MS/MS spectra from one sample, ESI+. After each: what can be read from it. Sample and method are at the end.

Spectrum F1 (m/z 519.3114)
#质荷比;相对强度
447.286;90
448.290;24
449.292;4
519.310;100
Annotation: Best ion formula, uncertain: C31H44NaO5+. A better scan would help confirm this. Estimated probability 0.54. RT = 238 s.
Peak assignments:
  447.286 C28H40NaO3+ loss of C3H4O2
  519.310 C31H44NaO5+ precursor

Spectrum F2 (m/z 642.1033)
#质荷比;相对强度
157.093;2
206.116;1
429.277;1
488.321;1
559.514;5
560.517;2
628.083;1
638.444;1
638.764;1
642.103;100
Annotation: Likely inorganic or metal-containing ion. Estimated probability 0.80. RT = 520 s

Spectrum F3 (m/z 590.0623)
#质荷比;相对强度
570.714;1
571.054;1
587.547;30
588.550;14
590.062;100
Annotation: Likely inorganic or metal-containing ion. A better scan would help confirm this. Estimated probability 0.78. RT = 438 s

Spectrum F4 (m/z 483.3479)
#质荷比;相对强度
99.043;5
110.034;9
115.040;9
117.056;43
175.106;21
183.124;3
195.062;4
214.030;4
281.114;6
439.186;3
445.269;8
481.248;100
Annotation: Best ion formula, uncertain: C31H47O4+. A better scan would help confirm this. Much of the strong signal is not assigned to this ion. RT = 238 s

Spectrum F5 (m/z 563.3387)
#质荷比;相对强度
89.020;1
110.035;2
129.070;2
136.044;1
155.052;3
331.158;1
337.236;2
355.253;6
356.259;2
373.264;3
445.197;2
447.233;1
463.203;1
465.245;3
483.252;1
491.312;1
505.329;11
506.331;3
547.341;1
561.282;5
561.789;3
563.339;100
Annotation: Fragments with one fitting formula: 129.070 C10H9+, 110.035 C4H4N3O+. RT = 243 s

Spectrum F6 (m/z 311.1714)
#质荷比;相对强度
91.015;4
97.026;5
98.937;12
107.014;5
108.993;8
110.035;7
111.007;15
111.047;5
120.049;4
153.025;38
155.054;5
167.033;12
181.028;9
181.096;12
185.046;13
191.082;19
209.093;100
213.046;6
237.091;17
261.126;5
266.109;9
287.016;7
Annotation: Fragments with one fitting formula: 111.007 C5H3O3+, 110.035 C4H4N3O+. RT = 260 s

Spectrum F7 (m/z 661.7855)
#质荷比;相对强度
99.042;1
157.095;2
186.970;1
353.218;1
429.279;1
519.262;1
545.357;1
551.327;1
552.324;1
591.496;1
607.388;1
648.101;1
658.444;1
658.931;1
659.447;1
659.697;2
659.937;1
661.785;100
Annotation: Likely inorganic or metal-containing ion. A better scan would help confirm this. Estimated probability 0.78. RT = 538 s

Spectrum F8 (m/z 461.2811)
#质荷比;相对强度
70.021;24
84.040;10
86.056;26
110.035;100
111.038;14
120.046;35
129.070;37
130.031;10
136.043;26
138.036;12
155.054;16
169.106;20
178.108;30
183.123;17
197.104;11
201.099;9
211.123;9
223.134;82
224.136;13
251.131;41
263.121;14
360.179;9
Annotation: Fragments with one fitting formula: 129.070 C10H9+, 110.035 C4H4N3O+. RT = 175 s

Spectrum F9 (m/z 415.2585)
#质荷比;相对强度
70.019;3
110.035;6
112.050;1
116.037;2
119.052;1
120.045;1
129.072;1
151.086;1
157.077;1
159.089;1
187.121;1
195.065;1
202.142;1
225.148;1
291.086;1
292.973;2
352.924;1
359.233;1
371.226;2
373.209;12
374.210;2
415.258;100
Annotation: Mass differences fit C3H6 to 373.209. Fragments with one fitting formula: 112.050 C4H6N3O+. RT = 250 s

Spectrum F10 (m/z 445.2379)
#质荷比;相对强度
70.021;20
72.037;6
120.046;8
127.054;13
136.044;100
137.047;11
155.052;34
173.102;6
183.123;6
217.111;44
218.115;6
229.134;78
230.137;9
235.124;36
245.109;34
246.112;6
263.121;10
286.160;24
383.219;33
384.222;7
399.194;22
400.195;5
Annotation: Reads as magnesium adduct ion (MgC17H38N2O8Na+). Estimated probability 0.53. RT = 204 s

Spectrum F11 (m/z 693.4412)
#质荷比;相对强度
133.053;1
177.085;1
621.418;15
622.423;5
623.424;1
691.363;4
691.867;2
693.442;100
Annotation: [M+Na]+ of C33H66O13; a weak lead is CCCCCCCCCCOCCOCCOCCOCCOCCOCCOCCOCCOCCOCCOCCC(=O)O or something close to it. Estimated probability 0.70. RT = 274 s

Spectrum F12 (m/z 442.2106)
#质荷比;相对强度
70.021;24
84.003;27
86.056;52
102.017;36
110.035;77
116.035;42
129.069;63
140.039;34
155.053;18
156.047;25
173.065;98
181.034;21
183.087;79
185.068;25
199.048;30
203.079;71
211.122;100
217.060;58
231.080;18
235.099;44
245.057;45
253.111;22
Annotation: Fragments with one fitting formula: 129.069 C10H9+, 110.035 C4H4N3O+. RT = 158 s

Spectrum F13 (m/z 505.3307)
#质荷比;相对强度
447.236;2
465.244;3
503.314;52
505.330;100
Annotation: Best ion formula, uncertain: C31H46NaO4+. Another ion of the same compound would help confirm this. RT = 243 s

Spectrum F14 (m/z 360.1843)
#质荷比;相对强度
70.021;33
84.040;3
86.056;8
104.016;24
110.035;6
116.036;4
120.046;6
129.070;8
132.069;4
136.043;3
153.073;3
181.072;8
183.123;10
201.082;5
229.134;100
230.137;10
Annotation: Fragments with one fitting formula: 129.070 C10H9+, 110.035 C4H4N3O+. RT = 156 s

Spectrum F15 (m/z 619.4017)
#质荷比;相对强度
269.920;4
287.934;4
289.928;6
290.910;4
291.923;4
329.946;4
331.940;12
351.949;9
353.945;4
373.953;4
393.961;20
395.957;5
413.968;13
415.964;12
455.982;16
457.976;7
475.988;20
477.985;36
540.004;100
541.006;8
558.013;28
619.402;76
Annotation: Best ion formula, uncertain: C39H55O6+. The call may need more than this one scan. Much of the strong signal is not assigned to this ion. RT = 272 s

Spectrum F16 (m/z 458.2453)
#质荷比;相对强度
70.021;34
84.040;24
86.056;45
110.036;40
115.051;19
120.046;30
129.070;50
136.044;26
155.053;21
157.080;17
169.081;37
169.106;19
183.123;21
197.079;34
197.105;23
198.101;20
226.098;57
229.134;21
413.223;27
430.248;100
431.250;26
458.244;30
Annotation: Mass differences fit CH3NO to 413.223. Fragments with one fitting formula: 129.070 C10H9+. RT = 182 s

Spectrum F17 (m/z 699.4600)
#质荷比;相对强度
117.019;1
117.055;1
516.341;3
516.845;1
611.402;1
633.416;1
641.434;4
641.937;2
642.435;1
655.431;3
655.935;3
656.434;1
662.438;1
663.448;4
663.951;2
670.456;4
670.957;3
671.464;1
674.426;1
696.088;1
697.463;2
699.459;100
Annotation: Mass differences fit CO to 671.464. Fragments with one fitting formula: 117.055 C5H9O3+. RT = 376 s

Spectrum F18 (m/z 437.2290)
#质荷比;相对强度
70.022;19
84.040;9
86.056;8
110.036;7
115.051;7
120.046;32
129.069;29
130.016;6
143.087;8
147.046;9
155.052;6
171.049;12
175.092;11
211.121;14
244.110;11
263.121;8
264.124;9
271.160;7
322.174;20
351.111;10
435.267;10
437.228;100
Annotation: Fragments with one fitting formula: 129.069 C10H9+. RT = 162 s

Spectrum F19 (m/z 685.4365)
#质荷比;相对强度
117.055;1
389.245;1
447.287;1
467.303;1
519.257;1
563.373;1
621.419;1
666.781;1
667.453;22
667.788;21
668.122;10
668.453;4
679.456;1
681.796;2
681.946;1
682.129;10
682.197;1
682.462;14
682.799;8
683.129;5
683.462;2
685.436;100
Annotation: Best ion formula, uncertain: C42H63NaO4P+. Another ion of the same compound would help confirm this. RT = 491 s

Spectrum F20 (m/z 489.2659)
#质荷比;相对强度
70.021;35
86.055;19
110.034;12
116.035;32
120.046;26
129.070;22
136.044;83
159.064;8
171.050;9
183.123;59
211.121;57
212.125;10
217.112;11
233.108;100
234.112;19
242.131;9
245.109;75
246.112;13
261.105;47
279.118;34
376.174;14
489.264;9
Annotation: Fragments with one fitting formula: 129.070 C10H9+, 116.035 C4H6NO3+, 110.034 C4H4N3O+. RT = 167 s

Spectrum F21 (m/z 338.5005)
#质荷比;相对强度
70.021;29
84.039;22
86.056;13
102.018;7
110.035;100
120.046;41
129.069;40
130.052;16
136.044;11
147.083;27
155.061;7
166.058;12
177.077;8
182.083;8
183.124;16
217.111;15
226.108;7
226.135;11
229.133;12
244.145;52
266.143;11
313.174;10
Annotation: Fragments with one fitting formula: 129.069 C10H9+, 102.018 C3H4NO3+. RT = 168 s

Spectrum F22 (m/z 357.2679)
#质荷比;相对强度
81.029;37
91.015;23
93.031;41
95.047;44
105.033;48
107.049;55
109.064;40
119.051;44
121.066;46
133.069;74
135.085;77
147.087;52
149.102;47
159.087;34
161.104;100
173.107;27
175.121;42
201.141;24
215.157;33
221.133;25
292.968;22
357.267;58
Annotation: Fragments with one fitting formula: 107.049 C7H7O+. RT = 255 s

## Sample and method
Source: Paenibacillus
MS platform: impact HD
Study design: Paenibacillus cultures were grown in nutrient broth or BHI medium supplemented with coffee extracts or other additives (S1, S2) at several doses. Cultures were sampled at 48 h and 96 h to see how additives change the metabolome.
Time: 96 h
Medium: BHI
Material: bacterial culture extract
Title: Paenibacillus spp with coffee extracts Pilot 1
